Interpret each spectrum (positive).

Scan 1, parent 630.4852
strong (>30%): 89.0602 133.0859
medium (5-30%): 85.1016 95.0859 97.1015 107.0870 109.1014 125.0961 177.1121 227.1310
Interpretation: Fragments with one fitting formula: 109.1014 C8H13+, 97.1015 C7H13+, 95.0859 C7H11+, 89.0602 C4H9O2+, 85.1016 C6H13+. No formula scored well. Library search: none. RT = 5.4 min

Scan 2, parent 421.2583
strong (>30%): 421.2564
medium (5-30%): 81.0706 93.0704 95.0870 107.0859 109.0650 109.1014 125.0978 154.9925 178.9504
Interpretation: Best ion formula, uncertain: C24H37O6+. A better scan would help confirm this. RT = 4.4 min

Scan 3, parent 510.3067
strong (>30%): 107.0858 [C8H11+] 125.0962 135.0804 179.1065 [C11H15O2+] 223.1326 [C13H19O3+] 267.1587 [C15H23O4+]
medium (5-30%): 89.0602 99.0445 [C5H7O2+] 109.0662 184.0733 [C9H12O4+•]
Interpretation: [M+NH4]+ of C27H40O8; a weak lead is CC(C)(c1ccc(OCCOCCOCCO)cc1)c1ccc(OCCOCCOCCO)cc1 or something close to it. RT = 4.2 min.
Structure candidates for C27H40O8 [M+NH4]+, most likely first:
  CC(C)(c1ccc(OCCOCCOCCO)cc1)c1ccc(OCCOCCOCCO)cc1 (0.35)
  none of these (0.65)

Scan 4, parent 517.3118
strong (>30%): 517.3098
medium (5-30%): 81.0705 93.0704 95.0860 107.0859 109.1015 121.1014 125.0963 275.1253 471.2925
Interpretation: Fragments with one fitting formula: 109.1015 C8H13+, 107.0859 C8H11+, 95.0860 C7H11+, 93.0704 C7H9+. No formula scored well. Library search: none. RT = 5.0 min

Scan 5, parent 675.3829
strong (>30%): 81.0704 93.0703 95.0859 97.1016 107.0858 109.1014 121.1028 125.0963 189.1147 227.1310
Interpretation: Fragments with one fitting formula: 109.1014 C8H13+, 107.0858 C8H11+, 97.1016 C7H13+, 95.0859 C7H11+, 93.0703 C7H9+. No formula scored well. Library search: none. RT = 5.0 min

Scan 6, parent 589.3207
strong (>30%): 93.0703 [C7H9+] 97.1016 [C7H13+] 107.0858 [C8H11+] 123.0806 125.0961 139.0752 [C8H11O2+] 167.0701 [C9H11O3+] 189.1120 [C9H17O4+] 227.1274 [C12H19O4+] 245.1378 [C12H21O5+]
Interpretation: Best ion formula, uncertain: C29H49O12+. This ion alone may not settle the call. RT = 4.4 min

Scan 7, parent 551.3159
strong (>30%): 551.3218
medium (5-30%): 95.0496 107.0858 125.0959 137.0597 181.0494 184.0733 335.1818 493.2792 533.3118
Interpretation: Fragments with one fitting formula: 137.0597 C8H9O2+, 107.0858 C8H11+, 95.0496 C6H7O+. No formula scored well. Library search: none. RT = 3.5 min

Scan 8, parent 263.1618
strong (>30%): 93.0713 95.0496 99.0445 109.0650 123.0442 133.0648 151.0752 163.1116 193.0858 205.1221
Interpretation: Fragments with one fitting formula: 109.0650 C7H9O+, 99.0445 C5H7O2+, 95.0496 C6H7O+. No formula scored well. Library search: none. RT = 4.3 min

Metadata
Listed for the study as a whole: Homo sapiens, environmental samples
Mass spectrometer: Orbitrap (Q-Exactive)
Study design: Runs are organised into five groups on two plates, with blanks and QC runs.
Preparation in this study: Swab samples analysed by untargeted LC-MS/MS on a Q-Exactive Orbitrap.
Material: swab
MassIVE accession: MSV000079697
